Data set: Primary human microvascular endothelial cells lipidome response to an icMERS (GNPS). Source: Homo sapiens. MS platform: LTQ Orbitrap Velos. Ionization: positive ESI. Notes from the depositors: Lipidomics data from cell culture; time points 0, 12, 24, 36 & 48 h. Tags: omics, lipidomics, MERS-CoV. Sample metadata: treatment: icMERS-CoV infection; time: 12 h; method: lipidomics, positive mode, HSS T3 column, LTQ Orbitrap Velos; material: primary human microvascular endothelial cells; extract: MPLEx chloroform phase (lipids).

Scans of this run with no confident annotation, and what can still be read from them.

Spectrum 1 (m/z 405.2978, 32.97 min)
m/z 149.023 1000 = C8H5O3+; 109.101 259 = C8H13+; 123.117 257 = C9H15+; 137.096 206 = C9H13O+; 111.117 182 = C8H15+; 121.101 169 = C9H13+; 95.085 159 = C7H11+; 97.101 146 = C7H13+; 137.132 109 = C10H17+; 153.091 101 = C9H13O2+; 163.148 100 = C12H19+; 135.117 96 = C10H15+; 123.080 89 = C8H11O+; 139.112 89 = C9H15O+; 387.359 88; 151.148 83 = C11H19+; 347.329 82; 151.112 77 = C10H15O+; 331.145 74; 149.133 74 = C11H17+; 177.163 74 = C13H21+; 195.137 74 = C12H19O2+.
Ion C25H41O4+, likely [M+H]+ of C25H40O4; structure open. Estimated probability 0.86.

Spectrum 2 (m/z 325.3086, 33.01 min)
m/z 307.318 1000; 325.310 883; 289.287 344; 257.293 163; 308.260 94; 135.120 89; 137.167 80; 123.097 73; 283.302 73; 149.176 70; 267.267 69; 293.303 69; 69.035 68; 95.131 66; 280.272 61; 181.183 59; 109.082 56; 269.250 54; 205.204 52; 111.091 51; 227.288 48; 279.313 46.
Composition C21H41O2+; not identified further. A better scan would help confirm this.

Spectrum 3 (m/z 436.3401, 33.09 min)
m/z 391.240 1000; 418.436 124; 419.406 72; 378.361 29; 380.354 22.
Composition C26H46NO4+; not identified further. A better scan would help confirm this. Some main peaks are unassigned, so the spectrum may be mixed.

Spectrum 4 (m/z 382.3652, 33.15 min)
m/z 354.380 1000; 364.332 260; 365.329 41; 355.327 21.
Composition C24H48NO2+; not identified further. A better scan would help confirm this. Some main peaks are unassigned, so the spectrum may be mixed.

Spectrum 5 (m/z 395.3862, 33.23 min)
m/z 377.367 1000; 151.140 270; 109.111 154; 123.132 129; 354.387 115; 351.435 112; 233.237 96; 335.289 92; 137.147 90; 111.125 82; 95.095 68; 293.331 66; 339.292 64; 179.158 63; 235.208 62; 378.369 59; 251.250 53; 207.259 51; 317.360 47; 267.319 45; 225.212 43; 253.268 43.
Composition C26H51O2+; not identified further. A better scan would help confirm this. Some main peaks are unassigned, so the spectrum may be mixed.

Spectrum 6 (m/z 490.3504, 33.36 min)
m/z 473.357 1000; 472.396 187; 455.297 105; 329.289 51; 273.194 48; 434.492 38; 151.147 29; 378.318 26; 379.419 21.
Ion formula probably C29H48NO5+. A better scan would help confirm this. Some main peaks are unassigned, so the spectrum may be mixed.

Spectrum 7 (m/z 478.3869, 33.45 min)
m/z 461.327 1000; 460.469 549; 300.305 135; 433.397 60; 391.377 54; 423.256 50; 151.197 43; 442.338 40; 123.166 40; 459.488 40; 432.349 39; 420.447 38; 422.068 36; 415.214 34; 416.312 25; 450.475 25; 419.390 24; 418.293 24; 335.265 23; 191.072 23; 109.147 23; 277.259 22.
Ion formula probably C29H52NO4+. A better scan would help confirm this. Some main peaks are unassigned, so the spectrum may be mixed.

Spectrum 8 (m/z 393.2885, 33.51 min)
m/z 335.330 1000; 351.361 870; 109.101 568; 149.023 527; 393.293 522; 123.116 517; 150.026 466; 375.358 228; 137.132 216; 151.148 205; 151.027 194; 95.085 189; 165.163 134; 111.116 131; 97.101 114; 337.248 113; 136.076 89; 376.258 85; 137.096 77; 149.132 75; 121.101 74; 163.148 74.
By mass alone: 165.163 C12H21+, 163.148 C12H19+, 151.148 C11H19+, 149.132 C11H17+, 137.132 C10H17+, 137.096 C9H13O+, 136.076 C8H10NO+, 123.116 C9H15+, 121.101 C9H13+, 111.116 C8H15+, 109.101 C8H13+, 97.101 C7H13+, 95.085 C7H11+.

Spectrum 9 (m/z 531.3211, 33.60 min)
m/z 475.284 1000 = C32H35N4+ (loss of C2H4N2); 419.249 83; 513.462 55; 475.923 21.
Ion formula probably C34H39N6+. A better scan would help confirm this. Estimated probability 0.79.

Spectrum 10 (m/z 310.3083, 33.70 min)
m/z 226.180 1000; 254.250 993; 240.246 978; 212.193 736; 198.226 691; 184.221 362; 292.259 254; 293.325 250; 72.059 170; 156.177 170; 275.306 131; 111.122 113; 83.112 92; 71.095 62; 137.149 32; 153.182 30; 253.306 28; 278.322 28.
Ion formula probably C20H40NO+. A better scan would help confirm this.

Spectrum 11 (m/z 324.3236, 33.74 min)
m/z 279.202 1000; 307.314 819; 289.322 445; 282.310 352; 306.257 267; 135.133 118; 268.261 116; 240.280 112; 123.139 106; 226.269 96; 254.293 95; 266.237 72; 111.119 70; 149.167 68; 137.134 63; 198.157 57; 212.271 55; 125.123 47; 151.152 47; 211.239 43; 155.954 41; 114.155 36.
Ion formula probably C21H42NO+. A better scan would help confirm this.

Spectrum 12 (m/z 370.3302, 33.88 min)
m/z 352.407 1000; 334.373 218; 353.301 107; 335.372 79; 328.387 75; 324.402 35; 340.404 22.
Ion formula probably C22H44NO3+. Some main peaks are unassigned, so the spectrum may be mixed.

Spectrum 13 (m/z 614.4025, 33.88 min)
m/z 91.054 1000 = C7H7+; 129.054 284 = C6H9O3+; 111.044 178 = C6H7O2+; 105.033 172 = C7H5O+; 385.293 122 = C22H41O5+; 475.395 87; 140.143 82; 239.237 65 = C16H31O+; 502.409 47; 286.309 38; 123.117 36; 251.091 32; 201.090 31; 171.081 31; 109.100 30; 95.049 29; 173.095 28; 95.085 27; 460.405 26; 97.101 24; 215.071 24; 598.491 21.
Ion C36H56NO7+, likely [M+NH4]+ of C36H52O7; structure open. Estimated probability 0.85.
Possible structures for C36H52O7 [M+NH4]+ (probability): CCCCCCCCCCCCCCCC(=O)OCC(O)C1OC(c2ccccc2)OC2COC(c3ccccc3)OC21 (18%) | CC(C)CCCCCCCCCCCCC(=O)OCC(O)C1OC(c2ccccc2)OC2COC(c3ccccc3)OC21 (10%) | something else (72%)

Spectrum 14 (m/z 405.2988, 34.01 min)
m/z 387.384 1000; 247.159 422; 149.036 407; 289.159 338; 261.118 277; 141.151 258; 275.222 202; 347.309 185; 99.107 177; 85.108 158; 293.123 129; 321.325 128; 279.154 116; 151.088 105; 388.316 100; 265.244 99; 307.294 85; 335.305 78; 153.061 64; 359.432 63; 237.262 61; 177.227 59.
Composition C25H41O4+; not identified further. A better scan would help confirm this. Some main peaks are unassigned, so the spectrum may be mixed.

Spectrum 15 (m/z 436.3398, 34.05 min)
m/z 418.403 1000; 149.023 812 = C8H5O3+; 123.116 535 = C9H15+; 154.122 510 = C9H16NO+; 140.106 431 = C8H14NO+; 95.085 403 = C7H11+; 111.116 318 = C8H15+; 151.148 279 = C11H19+; 343.004 211; 97.101 185 = C7H13+; 121.066 155; 431.049 152; 338.046 151; 341.142 148; 133.103 148; 271.698 145; 243.082 141; 117.978 129.
Ion formula probably C26H46NO4+. Estimated probability 0.73.
